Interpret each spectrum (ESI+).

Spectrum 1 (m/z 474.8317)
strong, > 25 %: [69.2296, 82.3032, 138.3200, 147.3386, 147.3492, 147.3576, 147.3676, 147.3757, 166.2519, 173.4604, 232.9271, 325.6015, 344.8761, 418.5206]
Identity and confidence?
Likely inorganic or metal-containing ion. This scan alone may not settle the call. (p = 0.78). RT = 852 s CE 35.

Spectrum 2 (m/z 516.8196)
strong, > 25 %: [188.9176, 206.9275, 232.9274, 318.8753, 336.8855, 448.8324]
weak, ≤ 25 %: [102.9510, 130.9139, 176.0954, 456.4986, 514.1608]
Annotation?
Likely inorganic or metal-containing ion. (p = 0.80). RT = 824 s CE 35.

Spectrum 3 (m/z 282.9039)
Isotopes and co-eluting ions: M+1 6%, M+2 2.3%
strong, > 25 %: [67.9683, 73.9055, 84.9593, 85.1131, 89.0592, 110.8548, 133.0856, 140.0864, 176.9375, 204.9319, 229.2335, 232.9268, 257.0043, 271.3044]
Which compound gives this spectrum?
Likely inorganic or metal-containing ion. This scan alone may not settle the call. (p = 0.78). RT = 847 s CE 35.

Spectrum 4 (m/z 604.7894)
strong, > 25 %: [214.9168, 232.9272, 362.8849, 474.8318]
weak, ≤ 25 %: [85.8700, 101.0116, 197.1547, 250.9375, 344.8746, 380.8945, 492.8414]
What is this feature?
Likely inorganic or metal-containing ion. (p = 0.80). RT = 825 s CE 35.

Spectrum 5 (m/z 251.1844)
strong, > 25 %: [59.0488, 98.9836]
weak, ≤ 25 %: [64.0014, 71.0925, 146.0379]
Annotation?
Ion formula probably C12H27O5+. This scan alone may not settle the call. Much of the strong signal is not assigned to this ion. The spectrum may be mixed. RT = 842 s CE 35.

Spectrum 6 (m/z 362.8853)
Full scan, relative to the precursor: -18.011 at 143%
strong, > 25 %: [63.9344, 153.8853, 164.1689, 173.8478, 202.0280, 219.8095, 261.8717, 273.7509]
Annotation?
Likely inorganic or metal-containing ion. (p = 0.65). RT = 850 s CE 35.

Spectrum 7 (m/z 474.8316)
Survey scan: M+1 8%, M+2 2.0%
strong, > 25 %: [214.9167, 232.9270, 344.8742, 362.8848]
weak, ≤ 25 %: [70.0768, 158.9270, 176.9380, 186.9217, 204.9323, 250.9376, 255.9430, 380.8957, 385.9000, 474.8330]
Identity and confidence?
Likely inorganic or metal-containing ion. (p = 0.80). RT = 826 s CE 35.

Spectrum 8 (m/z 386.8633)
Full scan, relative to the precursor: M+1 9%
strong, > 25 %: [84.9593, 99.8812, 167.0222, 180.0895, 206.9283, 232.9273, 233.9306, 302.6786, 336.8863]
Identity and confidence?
Likely inorganic or metal-containing ion. (p = 0.65). RT = 833 s CE 35.

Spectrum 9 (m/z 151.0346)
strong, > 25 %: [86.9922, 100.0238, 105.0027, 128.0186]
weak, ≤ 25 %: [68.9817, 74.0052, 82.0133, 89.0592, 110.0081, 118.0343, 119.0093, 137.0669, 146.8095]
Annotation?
Reads as magnesium adduct ion (MgC5H7N2O2+). (p = 0.79) The spectrum may be mixed. RT = 850 s CE 35.

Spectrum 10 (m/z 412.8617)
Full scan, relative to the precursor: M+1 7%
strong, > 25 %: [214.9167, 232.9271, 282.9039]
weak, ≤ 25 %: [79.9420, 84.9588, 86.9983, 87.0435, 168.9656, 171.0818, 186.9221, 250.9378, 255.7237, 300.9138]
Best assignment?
Likely inorganic or metal-containing ion. (p = 0.80). RT = 827 s CE 35.

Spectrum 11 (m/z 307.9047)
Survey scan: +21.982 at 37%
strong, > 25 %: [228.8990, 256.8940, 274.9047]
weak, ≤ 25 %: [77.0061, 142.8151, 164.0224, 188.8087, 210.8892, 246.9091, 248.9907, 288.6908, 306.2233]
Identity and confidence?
Likely inorganic or metal-containing ion. (p = 0.80). RT = 827 s CE 35.

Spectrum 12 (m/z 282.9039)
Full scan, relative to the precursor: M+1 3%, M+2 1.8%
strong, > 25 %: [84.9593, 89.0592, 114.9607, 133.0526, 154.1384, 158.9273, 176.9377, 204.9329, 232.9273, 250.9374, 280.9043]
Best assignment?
Likely inorganic or metal-containing ion. (p = 0.80). RT = 825 s CE 35.

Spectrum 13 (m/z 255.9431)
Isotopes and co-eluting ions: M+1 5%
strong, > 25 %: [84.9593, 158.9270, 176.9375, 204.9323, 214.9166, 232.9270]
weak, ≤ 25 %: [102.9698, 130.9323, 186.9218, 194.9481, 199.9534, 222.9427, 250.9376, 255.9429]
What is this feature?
Likely inorganic or metal-containing ion. (p = 0.80). RT = 826 s CE 35.

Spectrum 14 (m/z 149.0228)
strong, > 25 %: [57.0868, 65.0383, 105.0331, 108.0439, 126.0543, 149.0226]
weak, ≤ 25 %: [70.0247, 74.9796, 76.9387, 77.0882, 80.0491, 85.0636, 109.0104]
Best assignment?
Ion formula probably C8H5O3+. Much of the strong signal is not assigned to this ion. The spectrum may be mixed. RT = 847 s CE 35.

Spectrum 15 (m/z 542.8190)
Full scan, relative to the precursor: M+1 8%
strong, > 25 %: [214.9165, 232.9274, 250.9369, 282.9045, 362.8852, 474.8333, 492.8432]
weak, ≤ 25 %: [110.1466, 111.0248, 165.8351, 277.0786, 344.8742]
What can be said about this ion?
Likely inorganic or metal-containing ion. (p = 0.80). RT = 831 s CE 35.

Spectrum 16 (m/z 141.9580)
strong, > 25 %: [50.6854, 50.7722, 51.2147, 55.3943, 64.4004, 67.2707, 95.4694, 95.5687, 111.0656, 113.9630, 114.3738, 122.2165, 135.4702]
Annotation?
Likely inorganic or metal-containing ion. This scan alone may not settle the call. (p = 0.78). RT = 828 s CE 35.

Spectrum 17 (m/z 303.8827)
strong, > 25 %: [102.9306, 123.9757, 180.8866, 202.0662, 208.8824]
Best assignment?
Likely inorganic or metal-containing ion. (p = 0.65) The spectrum may be mixed. RT = 847 s CE 35.

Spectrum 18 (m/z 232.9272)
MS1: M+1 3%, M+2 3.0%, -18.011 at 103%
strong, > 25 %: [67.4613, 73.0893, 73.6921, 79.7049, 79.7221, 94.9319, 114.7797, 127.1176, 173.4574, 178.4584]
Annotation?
Ion formula probably C5H3ClNaO5S+. This ion alone may not settle the call. Much of the strong signal is not assigned to this ion. RT = 856 s CE 35.

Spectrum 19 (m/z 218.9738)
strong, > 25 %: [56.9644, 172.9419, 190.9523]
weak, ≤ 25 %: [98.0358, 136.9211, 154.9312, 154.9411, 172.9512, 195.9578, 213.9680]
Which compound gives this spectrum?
Likely inorganic or metal-containing ion. (p = 0.80). RT = 839 s CE 35.

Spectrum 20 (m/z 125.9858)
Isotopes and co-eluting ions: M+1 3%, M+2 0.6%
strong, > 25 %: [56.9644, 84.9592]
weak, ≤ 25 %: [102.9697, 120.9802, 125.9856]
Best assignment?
Reads as calcium adduct ion (CaC3H4NO2+). (p = 0.65). RT = 823 s CE 35.

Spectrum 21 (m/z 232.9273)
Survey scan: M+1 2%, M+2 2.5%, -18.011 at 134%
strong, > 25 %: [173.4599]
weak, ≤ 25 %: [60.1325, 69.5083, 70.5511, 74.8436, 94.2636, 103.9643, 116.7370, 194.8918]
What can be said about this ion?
Ion formula probably C4H3NaO6PS+. This scan alone may not settle the call. Much of the strong signal is not assigned to this ion. RT = 824 s CE 35.

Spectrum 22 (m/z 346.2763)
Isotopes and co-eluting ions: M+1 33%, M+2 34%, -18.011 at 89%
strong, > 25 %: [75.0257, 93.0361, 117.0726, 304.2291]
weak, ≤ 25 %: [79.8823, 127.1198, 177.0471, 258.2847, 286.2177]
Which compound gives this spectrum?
Mass differences fit C3H6 to 304.2291. Tentative formulas, best first: C19H40NO2S+ (70% of fragment height). RT = 846 s CE 35.

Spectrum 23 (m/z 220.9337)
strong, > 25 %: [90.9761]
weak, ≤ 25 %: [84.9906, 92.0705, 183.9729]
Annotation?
Likely inorganic or metal-containing ion. (p = 0.65). RT = 852 s CE 35.

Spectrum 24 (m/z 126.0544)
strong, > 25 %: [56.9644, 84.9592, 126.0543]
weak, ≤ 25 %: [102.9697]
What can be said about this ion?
Composition C6H8NO2+; not identified further. Much of the strong signal is not assigned to this ion. The spectrum may be mixed. RT = 826 s CE 35.

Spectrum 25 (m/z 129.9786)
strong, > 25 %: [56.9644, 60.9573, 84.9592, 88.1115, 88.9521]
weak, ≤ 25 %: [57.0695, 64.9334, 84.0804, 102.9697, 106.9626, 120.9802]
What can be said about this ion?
Likely inorganic or metal-containing ion. (p = 0.80) The spectrum may be mixed. RT = 825 s CE 35.

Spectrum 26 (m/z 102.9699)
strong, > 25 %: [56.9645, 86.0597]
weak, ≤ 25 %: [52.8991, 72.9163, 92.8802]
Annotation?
Mass differences fit CH2O2 to 56.9645. RT = 836 s CE 35.

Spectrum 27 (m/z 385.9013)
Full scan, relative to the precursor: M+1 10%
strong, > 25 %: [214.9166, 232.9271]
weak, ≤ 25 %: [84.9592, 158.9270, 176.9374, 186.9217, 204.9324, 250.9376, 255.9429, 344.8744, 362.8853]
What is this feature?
Likely inorganic or metal-containing ion. (p = 0.80). RT = 826 s CE 35.

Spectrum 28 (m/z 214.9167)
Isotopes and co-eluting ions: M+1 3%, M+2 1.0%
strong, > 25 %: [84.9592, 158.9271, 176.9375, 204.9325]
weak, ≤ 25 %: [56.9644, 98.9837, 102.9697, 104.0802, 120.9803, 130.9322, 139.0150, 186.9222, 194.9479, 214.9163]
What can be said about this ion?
Likely inorganic or metal-containing ion. (p = 0.80). RT = 826 s CE 35.

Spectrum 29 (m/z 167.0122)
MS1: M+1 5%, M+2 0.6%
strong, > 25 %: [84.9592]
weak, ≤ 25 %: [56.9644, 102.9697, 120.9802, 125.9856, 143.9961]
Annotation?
Likely inorganic or metal-containing ion. (p = 0.80). RT = 824 s CE 35.

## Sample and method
Species: Homo sapiens
Acquired on: Obitrap ID-X Tribrid
Decomposition stage: Fresh
Method: HILIC, positive ESI, metabolomics
Material: tibial bone
Clinical group: deceased body donor
Time: 2-10 days (fresh, pre-placement)
Dataset: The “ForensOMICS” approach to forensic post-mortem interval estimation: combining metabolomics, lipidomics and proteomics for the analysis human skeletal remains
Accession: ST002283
